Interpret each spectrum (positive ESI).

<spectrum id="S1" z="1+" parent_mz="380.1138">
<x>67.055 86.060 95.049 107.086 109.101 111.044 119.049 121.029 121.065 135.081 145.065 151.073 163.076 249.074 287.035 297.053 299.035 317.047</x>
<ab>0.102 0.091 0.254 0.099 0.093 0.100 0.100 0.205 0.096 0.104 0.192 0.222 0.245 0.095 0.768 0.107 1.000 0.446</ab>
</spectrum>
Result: Small ions: 135.081 C9H11O+, 121.065 C8H9O+, 111.044 C6H7O2+, 109.101 C8H13+, 107.086 C8H11+, 95.049 C6H7O+, 86.060 C4H8NO+, 67.055 C5H7+. No formula scored well. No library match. Elutes at 1.7 min.

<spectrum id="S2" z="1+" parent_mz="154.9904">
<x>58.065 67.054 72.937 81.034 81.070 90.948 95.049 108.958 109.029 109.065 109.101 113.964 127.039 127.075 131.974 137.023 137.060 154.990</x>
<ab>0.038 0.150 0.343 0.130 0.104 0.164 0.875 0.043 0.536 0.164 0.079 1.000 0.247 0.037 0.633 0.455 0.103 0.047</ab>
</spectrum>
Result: Probably not a sample metabolite as such: iron adduct ion, FeC4H7N2O+. A better scan would help confirm this. Elutes at 1.7 min.

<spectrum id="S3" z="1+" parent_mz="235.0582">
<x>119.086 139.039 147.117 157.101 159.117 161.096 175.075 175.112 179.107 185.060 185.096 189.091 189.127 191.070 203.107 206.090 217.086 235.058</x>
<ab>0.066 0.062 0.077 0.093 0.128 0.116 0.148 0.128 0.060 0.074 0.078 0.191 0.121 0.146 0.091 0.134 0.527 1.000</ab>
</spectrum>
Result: Small ions: 139.039 C7H7O3+. No formula scored well. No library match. Elutes at 1.7 min.

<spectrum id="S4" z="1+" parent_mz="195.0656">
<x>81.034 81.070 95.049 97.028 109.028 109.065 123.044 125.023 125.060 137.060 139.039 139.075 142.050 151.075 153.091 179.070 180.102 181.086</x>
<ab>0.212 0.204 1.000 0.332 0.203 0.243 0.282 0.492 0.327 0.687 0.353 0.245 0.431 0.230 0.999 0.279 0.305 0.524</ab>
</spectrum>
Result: Ion C10H11O4+, likely [M+H]+ of C10H10O4; structure open. Elutes at 1.8 min.
Peak formulas, by exact mass: 151.075 = C9H11O2+; 139.075 = C8H11O2+; 139.039 = C7H7O3+; 137.060 = C8H9O2+; 125.060 = C7H9O2+; 125.023 = C6H5O3+; 123.044 = C7H7O2+; 109.065 = C7H9O+; 109.028 = C6H5O2+; 97.028 = C5H5O2+; 95.049 = C6H7O+; 81.070 = C6H9+; 81.034 = C5H5O+

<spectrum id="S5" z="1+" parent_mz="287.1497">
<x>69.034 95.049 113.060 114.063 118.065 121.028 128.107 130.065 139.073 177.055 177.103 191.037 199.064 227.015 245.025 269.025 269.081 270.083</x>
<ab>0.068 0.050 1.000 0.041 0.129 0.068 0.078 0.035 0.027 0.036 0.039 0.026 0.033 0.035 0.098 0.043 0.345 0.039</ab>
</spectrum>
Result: [M+H]+ of C14H22O6; best candidate, uncertain: C=C(C)C(=O)OCCOCCOCCOC(=O)C(=C)C. A better scan would help confirm this. Elutes at 1.8 min.
Ranked candidates for C14H22O6 [M+H]+: 56% C=C(C)C(=O)OCCOCCOCCOC(=O)C(=C)C; 44% not listed
Peak formulas, by exact mass: 121.028 = C7H5O2+; 113.060 = C6H9O2+; 95.049 = C6H7O+; 69.034 = C4H5O+

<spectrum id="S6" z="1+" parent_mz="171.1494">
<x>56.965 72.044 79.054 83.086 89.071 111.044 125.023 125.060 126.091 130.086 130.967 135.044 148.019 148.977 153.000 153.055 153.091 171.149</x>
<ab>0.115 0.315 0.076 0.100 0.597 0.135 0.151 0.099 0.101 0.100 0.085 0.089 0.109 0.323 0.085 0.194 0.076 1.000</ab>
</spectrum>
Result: Ion C9H19N2O+, likely [M+H]+ of C9H18N2O; structure open. Elutes at 1.8 min.

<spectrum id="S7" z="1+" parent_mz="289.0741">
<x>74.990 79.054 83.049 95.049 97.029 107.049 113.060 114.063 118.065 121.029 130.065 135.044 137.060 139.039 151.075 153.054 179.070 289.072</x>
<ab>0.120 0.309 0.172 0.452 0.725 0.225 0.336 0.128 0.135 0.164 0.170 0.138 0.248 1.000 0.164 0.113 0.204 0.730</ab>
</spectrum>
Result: Small ions: 153.054 C8H9O3+, 139.039 C7H7O3+, 137.060 C8H9O2+, 130.065 C9H8N+, 118.065 C8H8N+, 113.060 C6H9O2+, 107.049 C7H7O+, 97.029 C5H5O2+, 95.049 C6H7O+, 83.049 C5H7O+, 79.054 C6H7+. Often a marker: 130.065 (indole methylene); isomers are possible. Ranked ion formulas (unconfirmed): C12H17O6S+, score 0.42. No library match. Elutes at 1.8 min.

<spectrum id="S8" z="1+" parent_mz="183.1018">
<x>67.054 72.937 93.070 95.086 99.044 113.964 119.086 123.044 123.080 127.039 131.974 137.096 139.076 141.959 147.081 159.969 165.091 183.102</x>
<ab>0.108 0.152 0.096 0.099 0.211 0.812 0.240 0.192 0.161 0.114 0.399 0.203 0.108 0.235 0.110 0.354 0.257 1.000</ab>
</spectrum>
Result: Ion C10H15O3+, likely [M+H]+ of C10H14O3; structure open. Elutes at 1.8 min.
Peak formulas, by exact mass: 183.102 = precursor; 165.091 = C10H13O2+; 147.081 = C10H11O+; 139.076 = C8H11O2+; 137.096 = C9H13O+; 127.039 = C6H7O3+; 123.080 = C8H11O+; 123.044 = C7H7O2+; 119.086 = C9H11+; 99.044 = C5H7O2+; 95.086 = C7H11+; 93.070 = C7H9+; 67.054 = C5H7+

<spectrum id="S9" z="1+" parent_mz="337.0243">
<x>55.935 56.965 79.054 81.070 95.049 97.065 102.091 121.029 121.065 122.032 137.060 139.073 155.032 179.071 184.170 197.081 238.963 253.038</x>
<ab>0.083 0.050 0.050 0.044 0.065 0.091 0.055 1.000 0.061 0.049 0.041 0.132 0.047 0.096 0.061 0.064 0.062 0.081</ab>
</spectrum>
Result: Probably not a sample metabolite as such: iron adduct ion, FeC13H15NO6+. A better scan would help confirm this. Elutes at 1.8 min.

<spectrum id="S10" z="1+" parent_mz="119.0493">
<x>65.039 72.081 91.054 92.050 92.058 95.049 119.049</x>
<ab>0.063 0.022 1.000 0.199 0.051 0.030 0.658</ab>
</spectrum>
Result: Composition C8H7O+; not identified further. Elutes at 1.8 min.
Ranked candidates for C8H8O2 [M+H-H2O]+: 30% Phenylacetic acid, O=C(O)Cc1ccccc1; 70% not listed
Peak formulas, by exact mass: 119.049 = precursor; 91.054 = C7H7+; 65.039 = C5H5+

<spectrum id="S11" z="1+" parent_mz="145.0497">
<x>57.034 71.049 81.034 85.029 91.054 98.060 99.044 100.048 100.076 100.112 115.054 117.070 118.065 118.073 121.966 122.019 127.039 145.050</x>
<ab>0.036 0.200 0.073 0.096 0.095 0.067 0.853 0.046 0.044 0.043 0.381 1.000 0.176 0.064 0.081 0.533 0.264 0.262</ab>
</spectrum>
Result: Composition C6H9O4+; not identified further. Elutes at 1.8 min.

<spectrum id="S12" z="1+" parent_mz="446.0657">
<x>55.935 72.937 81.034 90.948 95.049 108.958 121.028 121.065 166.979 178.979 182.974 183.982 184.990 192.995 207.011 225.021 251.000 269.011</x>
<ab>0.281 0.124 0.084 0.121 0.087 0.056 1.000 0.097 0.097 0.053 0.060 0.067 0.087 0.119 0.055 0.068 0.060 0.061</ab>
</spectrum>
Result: Small ions: 121.065 C8H9O+, 95.049 C6H7O+, 81.034 C5H5O+. Ranked ion formulas (unconfirmed): C19H16N3O8S+, score 0.35. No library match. Elutes at 1.9 min.

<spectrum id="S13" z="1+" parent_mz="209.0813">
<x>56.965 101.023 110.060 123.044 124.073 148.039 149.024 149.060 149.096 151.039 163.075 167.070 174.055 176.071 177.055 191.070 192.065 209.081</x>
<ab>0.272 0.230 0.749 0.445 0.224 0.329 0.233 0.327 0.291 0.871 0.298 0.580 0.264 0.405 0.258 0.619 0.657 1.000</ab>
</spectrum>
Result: Ion formula probably C11H13O4+. Elutes at 1.9 min.
Peak formulas, by exact mass: 209.081 = precursor; 191.070 = C11H11O3+; 177.055 = C10H9O3+; 167.070 = C9H11O3+; 163.075 = C10H11O2+; 151.039 = C8H7O3+; 149.060 = C9H9O2+; 149.024 = C8H5O3+; 123.044 = C7H7O2+; 101.023 = C4H5O3+

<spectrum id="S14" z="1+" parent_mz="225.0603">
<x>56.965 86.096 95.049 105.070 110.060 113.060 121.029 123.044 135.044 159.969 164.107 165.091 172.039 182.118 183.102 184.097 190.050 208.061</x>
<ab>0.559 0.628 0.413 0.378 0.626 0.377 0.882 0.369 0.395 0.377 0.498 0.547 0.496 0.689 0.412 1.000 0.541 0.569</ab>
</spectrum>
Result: No formula scored well. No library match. Elutes at 1.9 min.

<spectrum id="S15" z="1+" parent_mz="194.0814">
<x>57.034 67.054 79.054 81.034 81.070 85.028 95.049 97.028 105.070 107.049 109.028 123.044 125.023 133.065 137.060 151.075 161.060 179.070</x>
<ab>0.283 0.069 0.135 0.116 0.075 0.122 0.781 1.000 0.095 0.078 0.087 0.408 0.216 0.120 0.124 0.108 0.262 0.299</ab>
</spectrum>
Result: Ion formula probably C10H12NO3+. A better scan would help confirm this. Elutes at 1.9 min.
Peak formulas, by exact mass: 151.075 = C9H11O2+; 137.060 = C8H9O2+; 133.065 = C9H9O+; 125.023 = C6H5O3+; 123.044 = C7H7O2+; 109.028 = C6H5O2+; 107.049 = C7H7O+; 105.070 = C8H9+; 97.028 = C5H5O2+; 95.049 = C6H7O+; 85.028 = C4H5O2+; 81.070 = C6H9+; 81.034 = C5H5O+; 79.054 = C6H7+; 67.054 = C5H7+; 57.034 = C3H5O+

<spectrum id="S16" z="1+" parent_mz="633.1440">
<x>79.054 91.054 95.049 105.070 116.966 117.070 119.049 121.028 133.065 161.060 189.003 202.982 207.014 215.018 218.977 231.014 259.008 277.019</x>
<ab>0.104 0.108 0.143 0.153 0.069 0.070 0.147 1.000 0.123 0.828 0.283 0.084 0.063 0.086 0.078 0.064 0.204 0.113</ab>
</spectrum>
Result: Ranked ion formulas (unconfirmed): C29H29O16+, score 0.53; C22H34O19P+, score 0.12. Top candidate: [M+H]+ of C29H28O16. Under C29H29O16+: fragment formulas: 277.019 C9H9O10+, 259.008 C9H7O9+, 231.014 C8H7O8+, 215.018 C8H7O7+, 207.014 C6H7O8+, 189.003 C6H5O7+, 161.060 C10H9O2+, 133.065 C9H9O+, 121.028 C7H5O2+, 119.049 C8H7O+, 117.070 C9H9+, 105.070 C8H9+, 95.049 C6H7O+, 91.054 C7H7+, 79.054 C6H7+. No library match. Elutes at 1.9 min.

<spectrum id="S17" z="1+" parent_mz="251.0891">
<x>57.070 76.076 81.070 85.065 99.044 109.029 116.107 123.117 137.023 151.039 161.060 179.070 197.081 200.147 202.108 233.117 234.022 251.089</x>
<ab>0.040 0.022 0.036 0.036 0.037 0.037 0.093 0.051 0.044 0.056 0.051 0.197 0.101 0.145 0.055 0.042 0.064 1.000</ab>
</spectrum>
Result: Ion C11H16NaO5+, likely [M+Na]+ of C11H16O5; structure open. A better scan would help confirm this. Elutes at 1.9 min.
Peak formulas, by exact mass: 251.089 = precursor; 197.081 = C10H13O4+; 179.070 = C10H11O3+; 161.060 = C10H9O2+; 151.039 = C8H7O3+; 137.023 = C7H5O3+; 123.117 = C9H15+; 109.029 = C6H5O2+; 99.044 = C5H7O2+; 85.065 = C5H9O+; 81.070 = C6H9+; 57.070 = C4H9+

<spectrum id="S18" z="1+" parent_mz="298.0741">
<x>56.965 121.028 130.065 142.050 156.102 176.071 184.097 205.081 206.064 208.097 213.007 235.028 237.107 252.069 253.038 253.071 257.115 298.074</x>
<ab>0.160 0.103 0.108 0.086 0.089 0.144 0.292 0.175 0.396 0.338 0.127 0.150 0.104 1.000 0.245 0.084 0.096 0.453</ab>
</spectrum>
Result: Ion C13H16NO5S+, likely [M+H]+ of C13H15NO5S; structure open. A better scan would help confirm this. Elutes at 1.9 min.
Peak formulas, by exact mass: 298.074 = precursor; 252.069 = C12H14NO3S+; 208.097 = C11H14NO3+; 206.064 = C11H12NOS+; 184.097 = C9H14NO3+; 176.071 = C10H10NO2+; 142.050 = C6H8NO3+; 130.065 = C9H8N+; 121.028 = C7H5O2+

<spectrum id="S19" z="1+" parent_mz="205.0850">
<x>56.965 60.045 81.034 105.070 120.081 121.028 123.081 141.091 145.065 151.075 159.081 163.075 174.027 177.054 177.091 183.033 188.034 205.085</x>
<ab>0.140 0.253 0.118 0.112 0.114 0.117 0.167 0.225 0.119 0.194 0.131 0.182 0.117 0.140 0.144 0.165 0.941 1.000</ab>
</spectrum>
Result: Losses from the precursor: CO to 177.091, C2H4 to 177.054, C2H2O to 163.075, CH2O2 to 159.081. Small ions: 141.091 C8H13O2+, 123.081 C8H11O+, 105.070 C8H9+, 81.034 C5H5O+, 60.045 C2H6NO+. No formula scored well. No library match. Elutes at 1.9 min.

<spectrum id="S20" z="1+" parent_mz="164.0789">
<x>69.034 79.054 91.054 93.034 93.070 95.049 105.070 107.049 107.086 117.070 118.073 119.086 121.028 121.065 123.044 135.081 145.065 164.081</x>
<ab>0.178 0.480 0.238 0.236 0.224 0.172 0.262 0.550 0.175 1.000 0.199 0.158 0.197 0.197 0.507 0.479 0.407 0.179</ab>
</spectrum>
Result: Small ions: 95.049 C6H7O+, 69.034 C4H5O+. No formula scored well. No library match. Elutes at 1.9 min.

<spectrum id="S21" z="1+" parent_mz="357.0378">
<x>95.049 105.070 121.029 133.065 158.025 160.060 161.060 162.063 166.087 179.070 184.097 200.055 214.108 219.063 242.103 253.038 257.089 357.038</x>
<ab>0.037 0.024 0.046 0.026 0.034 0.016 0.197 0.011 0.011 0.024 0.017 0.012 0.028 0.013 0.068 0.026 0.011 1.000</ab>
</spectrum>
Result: Ion formula probably C13H16Cl2N2NaO4+. Another ion of the same compound would help confirm this. Elutes at 1.9 min.
Peak formulas, by exact mass: 357.038 = precursor; 257.089 = C12H14N2NaO3+; 242.103 = C12H15N2NaO2+•; 219.063 = C10H12NaO4+; 214.108 = C10H16NO4+; 184.097 = C9H14NO3+; 179.070 = C10H11O3+; 166.087 = C9H12NO2+; 161.060 = C10H9O2+; 160.060 = C6H10NO4+; 158.025 = C6H7ClN2O+•; 133.065 = C9H9O+; 121.029 = C7H5O2+; 105.070 = C8H9+; 95.049 = C6H7O+

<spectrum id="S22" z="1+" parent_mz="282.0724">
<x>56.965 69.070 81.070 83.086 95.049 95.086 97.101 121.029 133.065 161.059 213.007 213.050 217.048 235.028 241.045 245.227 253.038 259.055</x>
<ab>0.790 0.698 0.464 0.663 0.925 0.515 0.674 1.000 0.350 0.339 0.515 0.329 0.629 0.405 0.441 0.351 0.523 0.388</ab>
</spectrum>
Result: Small ions: 97.101 C7H13+, 95.086 C7H11+, 95.049 C6H7O+, 83.086 C6H11+, 81.070 C6H9+, 69.070 C5H9+. No formula scored well. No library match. Elutes at 1.9 min.

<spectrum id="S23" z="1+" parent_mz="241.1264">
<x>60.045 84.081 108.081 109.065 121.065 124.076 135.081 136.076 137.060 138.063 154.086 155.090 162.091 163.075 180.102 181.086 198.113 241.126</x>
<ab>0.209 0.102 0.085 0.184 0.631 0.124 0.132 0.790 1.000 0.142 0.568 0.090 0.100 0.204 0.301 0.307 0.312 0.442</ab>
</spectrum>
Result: Composition C12H18NO4+; not identified further. The selected precursor is its M+1 isotope peak. Elutes at 2.0 min.

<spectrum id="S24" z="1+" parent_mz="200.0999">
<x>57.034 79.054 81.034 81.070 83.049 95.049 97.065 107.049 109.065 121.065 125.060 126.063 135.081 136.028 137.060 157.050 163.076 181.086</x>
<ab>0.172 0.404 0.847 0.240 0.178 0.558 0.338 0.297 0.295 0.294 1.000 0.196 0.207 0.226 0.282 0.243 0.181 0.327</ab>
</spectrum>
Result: Ion formula probably C10H15O4+. The selected precursor is its M+1 isotope peak. Elutes at 2.0 min.

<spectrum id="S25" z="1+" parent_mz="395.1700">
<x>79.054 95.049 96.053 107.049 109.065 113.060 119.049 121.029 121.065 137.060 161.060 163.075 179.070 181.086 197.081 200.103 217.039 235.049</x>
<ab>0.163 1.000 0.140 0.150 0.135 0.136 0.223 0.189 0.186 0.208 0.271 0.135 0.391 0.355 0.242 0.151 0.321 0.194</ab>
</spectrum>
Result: Ion formula probably C20H27O8+. Elutes at 2.0 min.
Ranked candidates for C20H26O8 [M+H]+: 13% CC(=O)CC1CCC(=O)C=CC(=O)OC(CC(C)=O)CCC(O)C=CC(=O)O1; 87% not listed
Peak formulas, by exact mass: 197.081 = C10H13O4+; 181.086 = C10H13O3+; 179.070 = C10H11O3+; 163.075 = C10H11O2+; 161.060 = C10H9O2+; 137.060 = C8H9O2+; 121.065 = C8H9O+; 121.029 = C7H5O2+; 119.049 = C8H7O+; 113.060 = C6H9O2+; 109.065 = C7H9O+; 107.049 = C7H7O+; 95.049 = C6H7O+; 79.054 = C6H7+

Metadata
Organism: Alternaria
MS platform: Q Exactive
Run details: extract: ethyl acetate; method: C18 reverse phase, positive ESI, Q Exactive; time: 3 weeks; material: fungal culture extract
Project: Chemical and Genetic Fungal Diversity
